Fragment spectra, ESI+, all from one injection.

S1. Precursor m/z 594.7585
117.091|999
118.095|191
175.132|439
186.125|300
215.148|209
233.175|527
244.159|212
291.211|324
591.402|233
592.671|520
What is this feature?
No confident match or formula. tR 537 s.

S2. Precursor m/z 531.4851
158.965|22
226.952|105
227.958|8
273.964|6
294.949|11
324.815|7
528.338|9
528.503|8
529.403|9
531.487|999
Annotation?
Ion formula C32H64N2NaO2+; adduct and structure open. Another ion of the same compound would help confirm this. tR 575 s.

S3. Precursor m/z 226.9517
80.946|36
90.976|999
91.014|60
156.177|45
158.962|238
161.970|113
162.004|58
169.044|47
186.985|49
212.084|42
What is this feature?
Reads as inorganic or metal-containing ion. tR 553 s.

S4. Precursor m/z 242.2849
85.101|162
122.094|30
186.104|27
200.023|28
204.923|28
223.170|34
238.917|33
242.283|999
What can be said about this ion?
Ion formula C16H36N+; adduct and structure open. tR 487 s.

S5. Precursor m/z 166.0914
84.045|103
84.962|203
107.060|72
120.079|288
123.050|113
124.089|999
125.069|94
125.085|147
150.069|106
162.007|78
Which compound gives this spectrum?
Not annotated. tR 520 s.

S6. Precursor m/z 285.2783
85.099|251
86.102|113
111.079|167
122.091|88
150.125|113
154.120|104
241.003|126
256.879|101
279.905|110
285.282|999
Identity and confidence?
Tentative composition C18H37O2+. tR 481 s.

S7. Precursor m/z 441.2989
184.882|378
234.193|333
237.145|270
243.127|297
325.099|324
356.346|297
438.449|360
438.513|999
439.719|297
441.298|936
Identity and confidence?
Ion formula C26H42NaO4+; adduct and structure open. Another ion of the same compound would help confirm this. Much of the strong signal is not assigned to this ion. tR 508 s.

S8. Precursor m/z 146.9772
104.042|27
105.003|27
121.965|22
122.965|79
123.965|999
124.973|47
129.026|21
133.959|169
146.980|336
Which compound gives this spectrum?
Reads as inorganic or metal-containing ion. tR 558 s.

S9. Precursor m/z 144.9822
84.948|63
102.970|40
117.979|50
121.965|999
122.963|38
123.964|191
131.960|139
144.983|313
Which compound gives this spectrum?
Reads as inorganic or metal-containing ion. tR 500 s.

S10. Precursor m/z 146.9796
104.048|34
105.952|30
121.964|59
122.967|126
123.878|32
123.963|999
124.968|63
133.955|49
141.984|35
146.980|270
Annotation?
Reads as inorganic or metal-containing ion. tR 576 s.

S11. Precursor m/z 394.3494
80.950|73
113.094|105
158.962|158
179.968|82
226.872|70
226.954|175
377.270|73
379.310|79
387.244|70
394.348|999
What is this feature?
Ion formula C28H44N+; adduct and structure open. A better scan would help confirm this. tR 534 s.

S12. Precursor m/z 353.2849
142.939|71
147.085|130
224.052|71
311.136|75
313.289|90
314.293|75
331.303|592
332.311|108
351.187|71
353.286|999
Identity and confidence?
No confident match or formula. tR 483 s.

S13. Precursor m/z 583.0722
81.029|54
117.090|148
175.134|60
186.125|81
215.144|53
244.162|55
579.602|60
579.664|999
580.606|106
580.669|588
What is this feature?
Reads as inorganic or metal-containing ion. tR 526 s.

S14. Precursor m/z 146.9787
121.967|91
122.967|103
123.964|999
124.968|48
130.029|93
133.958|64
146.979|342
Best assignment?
Reads as inorganic or metal-containing ion. tR 522 s.

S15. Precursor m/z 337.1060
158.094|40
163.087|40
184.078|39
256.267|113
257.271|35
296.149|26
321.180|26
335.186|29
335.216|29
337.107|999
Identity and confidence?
Tentative composition C18H18NaO5+. A better scan would help confirm this. tR 487 s.

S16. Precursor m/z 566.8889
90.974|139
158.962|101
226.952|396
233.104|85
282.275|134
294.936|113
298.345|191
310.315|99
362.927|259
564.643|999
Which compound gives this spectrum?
Reads as inorganic or metal-containing ion. A better scan would help confirm this. tR 593 s.

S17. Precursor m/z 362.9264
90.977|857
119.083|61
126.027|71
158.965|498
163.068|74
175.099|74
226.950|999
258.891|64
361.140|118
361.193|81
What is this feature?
Reads as inorganic or metal-containing ion. tR 590 s.

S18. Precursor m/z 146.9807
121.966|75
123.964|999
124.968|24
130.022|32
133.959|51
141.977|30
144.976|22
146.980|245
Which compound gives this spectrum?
Reads as inorganic or metal-containing ion. tR 535 s.

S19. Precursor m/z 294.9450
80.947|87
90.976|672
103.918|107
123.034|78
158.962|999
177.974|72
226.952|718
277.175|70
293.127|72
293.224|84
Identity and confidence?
Reads as inorganic or metal-containing ion. tR 585 s.

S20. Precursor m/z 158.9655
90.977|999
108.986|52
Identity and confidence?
Reads as salt cluster ion (C2H2O4Na3+). tR 551 s.

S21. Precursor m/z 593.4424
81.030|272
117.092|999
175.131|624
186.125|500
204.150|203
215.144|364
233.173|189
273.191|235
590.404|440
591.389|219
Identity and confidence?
Low-mass fragments fit 117.092 C6H13O2+. tR 542 s.

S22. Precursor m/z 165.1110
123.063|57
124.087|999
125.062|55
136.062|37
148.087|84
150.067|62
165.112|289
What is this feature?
Tentative composition C8H13N4+. tR 546 s.
Peaks:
124.087 C6H10N3+ (C2H3N lost)
148.087 C8H10N3+ (NH3 lost)
165.112 precursor

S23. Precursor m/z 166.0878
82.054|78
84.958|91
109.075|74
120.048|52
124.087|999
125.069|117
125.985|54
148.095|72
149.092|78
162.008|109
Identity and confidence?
Tentative composition C9H12NO2+. A better scan would help confirm this. tR 503 s.

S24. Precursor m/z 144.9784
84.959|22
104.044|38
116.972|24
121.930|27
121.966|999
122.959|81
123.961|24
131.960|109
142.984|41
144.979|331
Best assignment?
Reads as inorganic or metal-containing ion. tR 498 s.

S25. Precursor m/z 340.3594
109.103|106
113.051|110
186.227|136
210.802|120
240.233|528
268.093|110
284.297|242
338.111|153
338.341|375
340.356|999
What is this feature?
Ion formula C22H46NO+; adduct and structure open. A better scan would help confirm this. tR 502 s.

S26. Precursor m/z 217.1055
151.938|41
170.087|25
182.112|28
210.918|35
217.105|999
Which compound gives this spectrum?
Reads as inorganic or metal-containing ion. A better scan would help confirm this. tR 501 s.

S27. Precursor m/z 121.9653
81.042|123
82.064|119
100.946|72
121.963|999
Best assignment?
Reads as inorganic or metal-containing ion. A better scan would help confirm this. tR 578 s.

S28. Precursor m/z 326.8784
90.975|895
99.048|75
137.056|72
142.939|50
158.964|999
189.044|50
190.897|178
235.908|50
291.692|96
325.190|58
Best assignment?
Reads as inorganic or metal-containing ion. tR 562 s.

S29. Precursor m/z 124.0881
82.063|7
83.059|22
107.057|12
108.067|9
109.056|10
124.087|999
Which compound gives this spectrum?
Tentative composition C6H10N3+. A better scan would help confirm this. tR 520 s.

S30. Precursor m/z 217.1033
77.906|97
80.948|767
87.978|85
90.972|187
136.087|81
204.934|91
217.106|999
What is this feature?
Reads as inorganic or metal-containing ion. A better scan would help confirm this. tR 598 s.

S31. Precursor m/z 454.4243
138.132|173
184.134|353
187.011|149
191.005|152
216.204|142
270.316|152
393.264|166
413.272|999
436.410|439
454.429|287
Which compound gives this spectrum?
Ion formula C28H56NO3+; adduct and structure open. A better scan would help confirm this. Much of the strong signal is not assigned to this ion. tR 492 s.

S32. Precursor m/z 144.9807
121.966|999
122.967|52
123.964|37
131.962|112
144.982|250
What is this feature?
Reads as inorganic or metal-containing ion. tR 556 s.

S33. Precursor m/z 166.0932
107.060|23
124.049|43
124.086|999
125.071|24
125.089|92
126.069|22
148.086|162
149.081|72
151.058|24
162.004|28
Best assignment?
Tentative composition C10H13O2+. The selected precursor is its M+1 isotope peak. tR 572 s.

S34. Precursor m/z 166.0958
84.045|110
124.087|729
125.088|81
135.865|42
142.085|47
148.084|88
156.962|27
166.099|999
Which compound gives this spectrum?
Likely formula C8H11N3O ([M+H]+, ion C8H12N3O+). tR 593 s.
Ranked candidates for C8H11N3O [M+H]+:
CC(=O)Nc1ccc(C)c(N)n1 (in silico), p=0.08
CC(=O)Nc1cc(C)cc(N)n1 (in silico), p=0.04
CC(=O)Nc1nc(N)ccc1C (in silico), p=0.03
other, p=0.85
Peaks:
84.045 C4H6NO+ (C4H6N2 lost)
124.087 C6H10N3+ (C2H2O lost)
166.099 precursor

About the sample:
Mass spectrometer: impact
Run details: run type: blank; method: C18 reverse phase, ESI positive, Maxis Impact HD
Dataset: Malawi Legume Study
Tags: Stool, metabolomics
MassIVE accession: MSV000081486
